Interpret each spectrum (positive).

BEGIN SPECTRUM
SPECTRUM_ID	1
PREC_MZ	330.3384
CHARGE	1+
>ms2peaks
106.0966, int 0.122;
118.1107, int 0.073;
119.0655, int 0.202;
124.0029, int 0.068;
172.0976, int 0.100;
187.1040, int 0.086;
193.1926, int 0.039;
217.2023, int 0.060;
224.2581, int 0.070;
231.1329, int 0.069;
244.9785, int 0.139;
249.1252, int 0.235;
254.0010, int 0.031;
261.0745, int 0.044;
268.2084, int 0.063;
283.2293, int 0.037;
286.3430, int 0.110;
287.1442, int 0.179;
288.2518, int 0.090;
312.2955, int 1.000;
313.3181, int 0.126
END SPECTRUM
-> Best ion formula, uncertain: C20H44NO2+. Much of the strong signal is not assigned to this ion. It comes off at 31.9 min.

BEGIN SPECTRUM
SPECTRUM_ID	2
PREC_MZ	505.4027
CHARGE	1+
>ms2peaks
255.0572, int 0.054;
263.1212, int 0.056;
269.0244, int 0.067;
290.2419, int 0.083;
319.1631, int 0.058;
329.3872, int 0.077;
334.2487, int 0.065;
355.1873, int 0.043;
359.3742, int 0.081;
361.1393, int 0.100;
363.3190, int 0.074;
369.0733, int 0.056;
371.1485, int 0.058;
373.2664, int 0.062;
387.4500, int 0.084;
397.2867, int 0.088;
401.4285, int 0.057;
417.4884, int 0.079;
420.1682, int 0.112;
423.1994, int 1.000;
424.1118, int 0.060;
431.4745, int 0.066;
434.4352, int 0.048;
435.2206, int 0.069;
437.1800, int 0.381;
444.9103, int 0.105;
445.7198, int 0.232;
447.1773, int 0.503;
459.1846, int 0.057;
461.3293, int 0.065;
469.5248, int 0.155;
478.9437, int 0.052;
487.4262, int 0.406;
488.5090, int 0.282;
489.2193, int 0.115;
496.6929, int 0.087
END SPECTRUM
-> Best ion formula, uncertain: C30H53N2O4+. This scan alone may not settle the call. Much of the strong signal is not assigned to this ion. It comes off at 32.0 min.

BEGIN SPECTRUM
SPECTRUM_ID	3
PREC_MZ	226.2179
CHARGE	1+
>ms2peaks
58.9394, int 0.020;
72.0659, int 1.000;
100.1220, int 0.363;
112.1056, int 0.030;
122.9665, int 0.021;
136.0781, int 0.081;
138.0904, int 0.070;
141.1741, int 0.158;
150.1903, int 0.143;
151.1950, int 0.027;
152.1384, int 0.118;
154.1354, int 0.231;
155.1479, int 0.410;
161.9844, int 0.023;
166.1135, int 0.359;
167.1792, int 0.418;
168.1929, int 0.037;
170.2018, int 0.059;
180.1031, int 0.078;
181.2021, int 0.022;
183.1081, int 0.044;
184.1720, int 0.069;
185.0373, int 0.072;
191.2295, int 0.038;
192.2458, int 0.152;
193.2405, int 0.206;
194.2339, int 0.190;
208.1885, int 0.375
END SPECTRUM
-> Ion formula C14H28NO+; adduct and structure open. This scan alone may not settle the call. Much of the strong signal is not assigned to this ion. It comes off at 32.0 min.

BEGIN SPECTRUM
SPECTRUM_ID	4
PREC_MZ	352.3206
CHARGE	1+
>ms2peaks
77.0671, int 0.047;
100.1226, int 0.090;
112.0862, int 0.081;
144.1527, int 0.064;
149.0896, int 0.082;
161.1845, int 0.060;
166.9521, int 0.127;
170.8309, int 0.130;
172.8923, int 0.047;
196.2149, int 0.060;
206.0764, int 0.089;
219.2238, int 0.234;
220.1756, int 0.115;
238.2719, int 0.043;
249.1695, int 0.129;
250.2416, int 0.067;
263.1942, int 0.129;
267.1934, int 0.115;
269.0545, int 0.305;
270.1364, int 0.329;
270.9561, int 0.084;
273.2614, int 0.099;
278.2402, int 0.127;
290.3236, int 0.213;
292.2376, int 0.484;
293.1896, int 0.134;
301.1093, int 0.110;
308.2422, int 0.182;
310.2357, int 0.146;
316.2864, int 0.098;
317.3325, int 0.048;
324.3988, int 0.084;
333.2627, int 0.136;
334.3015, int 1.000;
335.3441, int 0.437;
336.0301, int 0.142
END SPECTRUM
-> Best ion formula, uncertain: C20H43NNaO2+. This ion alone may not settle the call. Much of the strong signal is not assigned to this ion. It comes off at 32.1 min.

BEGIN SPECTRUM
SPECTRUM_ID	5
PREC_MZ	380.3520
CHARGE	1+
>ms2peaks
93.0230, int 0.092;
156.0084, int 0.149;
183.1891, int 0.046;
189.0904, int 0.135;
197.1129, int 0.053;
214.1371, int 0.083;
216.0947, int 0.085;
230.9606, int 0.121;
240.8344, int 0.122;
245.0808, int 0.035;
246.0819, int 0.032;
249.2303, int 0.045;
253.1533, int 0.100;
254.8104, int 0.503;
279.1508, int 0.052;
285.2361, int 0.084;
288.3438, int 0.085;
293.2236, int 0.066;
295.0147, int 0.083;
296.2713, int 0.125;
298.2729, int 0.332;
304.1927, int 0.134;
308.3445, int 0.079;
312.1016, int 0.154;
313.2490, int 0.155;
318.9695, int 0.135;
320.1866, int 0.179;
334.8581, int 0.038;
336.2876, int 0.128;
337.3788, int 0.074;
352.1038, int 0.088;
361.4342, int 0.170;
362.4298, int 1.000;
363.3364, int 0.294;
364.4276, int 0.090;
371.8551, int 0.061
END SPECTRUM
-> Best ion formula, uncertain: C22H47NNaO2+. This ion alone may not settle the call. It comes off at 32.1 min.

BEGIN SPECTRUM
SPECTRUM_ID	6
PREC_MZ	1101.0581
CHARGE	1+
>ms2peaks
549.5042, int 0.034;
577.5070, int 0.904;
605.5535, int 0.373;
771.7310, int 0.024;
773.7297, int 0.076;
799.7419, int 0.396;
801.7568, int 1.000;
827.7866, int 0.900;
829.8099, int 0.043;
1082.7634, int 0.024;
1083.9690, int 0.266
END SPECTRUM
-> Ion formula C71H138NO6+; adduct and structure open. It comes off at 32.1 min.

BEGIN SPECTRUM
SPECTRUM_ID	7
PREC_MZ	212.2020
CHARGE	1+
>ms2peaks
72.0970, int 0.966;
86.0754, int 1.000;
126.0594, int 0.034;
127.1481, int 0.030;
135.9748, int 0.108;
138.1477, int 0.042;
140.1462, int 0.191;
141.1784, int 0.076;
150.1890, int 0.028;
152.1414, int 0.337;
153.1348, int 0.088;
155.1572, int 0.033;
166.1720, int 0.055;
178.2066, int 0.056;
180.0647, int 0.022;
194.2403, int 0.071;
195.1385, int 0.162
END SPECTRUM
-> Ion formula C13H26NO+; adduct and structure open. This scan alone may not settle the call. Much of the strong signal is not assigned to this ion. It comes off at 32.1 min.

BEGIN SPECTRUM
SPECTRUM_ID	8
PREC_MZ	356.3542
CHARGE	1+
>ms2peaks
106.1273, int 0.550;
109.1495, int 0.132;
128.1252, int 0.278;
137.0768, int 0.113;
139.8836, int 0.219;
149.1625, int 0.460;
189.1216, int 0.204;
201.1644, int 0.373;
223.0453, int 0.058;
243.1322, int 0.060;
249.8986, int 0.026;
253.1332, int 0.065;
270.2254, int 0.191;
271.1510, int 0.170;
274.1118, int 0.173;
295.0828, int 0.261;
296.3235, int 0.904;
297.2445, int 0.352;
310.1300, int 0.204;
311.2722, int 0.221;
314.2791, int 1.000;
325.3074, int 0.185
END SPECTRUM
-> Ion formula C22H46NO2+; adduct and structure open. Much of the strong signal is not assigned to this ion. It comes off at 32.5 min.

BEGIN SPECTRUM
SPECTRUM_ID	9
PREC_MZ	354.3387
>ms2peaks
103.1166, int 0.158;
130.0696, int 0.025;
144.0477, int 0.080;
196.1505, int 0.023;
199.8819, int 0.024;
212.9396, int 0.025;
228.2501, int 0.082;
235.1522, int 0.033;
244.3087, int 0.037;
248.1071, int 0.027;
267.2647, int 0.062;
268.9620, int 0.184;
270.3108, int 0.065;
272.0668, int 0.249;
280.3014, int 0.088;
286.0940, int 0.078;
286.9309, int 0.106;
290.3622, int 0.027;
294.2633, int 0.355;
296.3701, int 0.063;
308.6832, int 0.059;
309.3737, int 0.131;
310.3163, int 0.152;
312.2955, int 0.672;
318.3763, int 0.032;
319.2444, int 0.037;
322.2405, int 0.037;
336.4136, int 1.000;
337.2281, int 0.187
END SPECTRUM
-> Best ion formula, uncertain: C22H44NO2+. This scan alone may not settle the call. Much of the strong signal is not assigned to this ion. It comes off at 32.5 min.

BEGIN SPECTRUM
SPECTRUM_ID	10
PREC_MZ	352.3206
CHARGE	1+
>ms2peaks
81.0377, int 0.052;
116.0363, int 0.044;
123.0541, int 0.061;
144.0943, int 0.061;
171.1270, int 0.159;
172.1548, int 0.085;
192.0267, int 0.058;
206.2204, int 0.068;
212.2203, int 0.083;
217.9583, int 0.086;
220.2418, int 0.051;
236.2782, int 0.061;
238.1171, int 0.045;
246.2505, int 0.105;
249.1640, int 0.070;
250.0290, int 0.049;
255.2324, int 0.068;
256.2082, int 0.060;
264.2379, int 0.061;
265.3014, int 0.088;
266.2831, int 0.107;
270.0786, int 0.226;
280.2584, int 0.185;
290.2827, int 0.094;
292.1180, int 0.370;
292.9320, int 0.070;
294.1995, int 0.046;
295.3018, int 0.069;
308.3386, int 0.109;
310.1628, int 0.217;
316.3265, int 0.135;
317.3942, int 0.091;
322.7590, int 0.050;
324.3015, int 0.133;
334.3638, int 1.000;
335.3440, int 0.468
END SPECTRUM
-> Best ion formula, uncertain: C20H43NNaO2+. This ion alone may not settle the call. Much of the strong signal is not assigned to this ion. It comes off at 32.5 min.

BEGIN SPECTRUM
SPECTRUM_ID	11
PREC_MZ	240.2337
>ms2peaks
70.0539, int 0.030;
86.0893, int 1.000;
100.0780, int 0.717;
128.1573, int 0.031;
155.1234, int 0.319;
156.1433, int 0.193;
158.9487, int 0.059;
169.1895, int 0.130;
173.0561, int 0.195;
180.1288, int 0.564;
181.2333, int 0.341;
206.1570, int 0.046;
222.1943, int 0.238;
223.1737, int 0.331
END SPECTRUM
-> Ion formula C15H30NO+; adduct and structure open. This scan alone may not settle the call. Much of the strong signal is not assigned to this ion. It comes off at 32.6 min.

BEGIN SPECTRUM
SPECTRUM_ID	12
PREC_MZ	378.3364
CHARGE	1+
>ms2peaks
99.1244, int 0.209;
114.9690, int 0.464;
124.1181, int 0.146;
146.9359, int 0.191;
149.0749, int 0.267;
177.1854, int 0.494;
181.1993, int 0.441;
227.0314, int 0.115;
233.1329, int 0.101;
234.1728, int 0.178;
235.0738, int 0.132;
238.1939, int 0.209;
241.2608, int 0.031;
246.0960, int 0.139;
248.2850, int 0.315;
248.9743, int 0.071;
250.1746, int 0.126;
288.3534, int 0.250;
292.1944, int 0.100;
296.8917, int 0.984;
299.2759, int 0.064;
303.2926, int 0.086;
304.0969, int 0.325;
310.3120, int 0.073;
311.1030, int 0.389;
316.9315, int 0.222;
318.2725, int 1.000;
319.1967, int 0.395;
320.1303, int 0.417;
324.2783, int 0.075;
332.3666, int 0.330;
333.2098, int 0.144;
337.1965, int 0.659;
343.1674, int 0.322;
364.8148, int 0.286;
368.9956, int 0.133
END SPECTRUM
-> Best ion formula, uncertain: C22H45NNaO2+. This ion alone may not settle the call. Much of the strong signal is not assigned to this ion. It comes off at 32.6 min.

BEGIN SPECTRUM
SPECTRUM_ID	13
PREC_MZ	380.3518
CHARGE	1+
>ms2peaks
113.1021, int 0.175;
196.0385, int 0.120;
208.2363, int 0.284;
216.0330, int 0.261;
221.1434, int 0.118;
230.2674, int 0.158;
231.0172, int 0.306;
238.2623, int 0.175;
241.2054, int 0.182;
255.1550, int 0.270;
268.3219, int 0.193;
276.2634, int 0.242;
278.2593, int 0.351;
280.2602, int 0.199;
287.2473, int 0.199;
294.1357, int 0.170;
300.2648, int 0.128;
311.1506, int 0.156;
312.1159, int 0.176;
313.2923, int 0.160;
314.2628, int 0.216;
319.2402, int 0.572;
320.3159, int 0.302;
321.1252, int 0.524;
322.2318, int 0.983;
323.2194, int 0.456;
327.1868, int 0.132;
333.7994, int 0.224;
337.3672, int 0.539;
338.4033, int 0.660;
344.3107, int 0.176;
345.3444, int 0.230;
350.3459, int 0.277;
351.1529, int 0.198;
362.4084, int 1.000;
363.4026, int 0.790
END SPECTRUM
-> Best ion formula, uncertain: C22H47NNaO2+. This ion alone may not settle the call. Much of the strong signal is not assigned to this ion. It comes off at 32.7 min.

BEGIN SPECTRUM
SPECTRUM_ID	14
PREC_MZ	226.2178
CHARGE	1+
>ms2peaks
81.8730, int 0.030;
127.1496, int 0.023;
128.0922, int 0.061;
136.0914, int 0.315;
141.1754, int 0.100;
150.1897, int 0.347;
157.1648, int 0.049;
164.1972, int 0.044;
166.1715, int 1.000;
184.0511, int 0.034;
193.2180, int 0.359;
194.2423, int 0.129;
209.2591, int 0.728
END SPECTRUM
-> Best ion formula, uncertain: C14H28NO+. This scan alone may not settle the call. Much of the strong signal is not assigned to this ion. It comes off at 32.8 min.

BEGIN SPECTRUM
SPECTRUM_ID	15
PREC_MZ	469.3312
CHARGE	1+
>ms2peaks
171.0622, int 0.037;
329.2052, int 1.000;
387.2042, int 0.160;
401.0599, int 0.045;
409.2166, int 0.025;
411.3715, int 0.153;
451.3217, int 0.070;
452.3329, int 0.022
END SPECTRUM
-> Best ion formula, uncertain: C28H46NaO4+. This scan alone may not settle the call. Much of the strong signal is not assigned to this ion. It comes off at 32.8 min.

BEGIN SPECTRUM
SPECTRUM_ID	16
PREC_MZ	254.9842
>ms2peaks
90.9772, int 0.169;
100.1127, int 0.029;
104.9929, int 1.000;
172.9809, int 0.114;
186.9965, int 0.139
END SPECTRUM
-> Probably not a sample metabolite as such: salt cluster ion, C5H7O6Na4+. It comes off at 32.8 min.

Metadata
Source: Homo sapiens
Mass spectrometer: LTQ Orbitrap Velos
Time: 48 h
Strain: HEK293T
Treatment: viral protein NSP4 plasmid
Material: cells
Title: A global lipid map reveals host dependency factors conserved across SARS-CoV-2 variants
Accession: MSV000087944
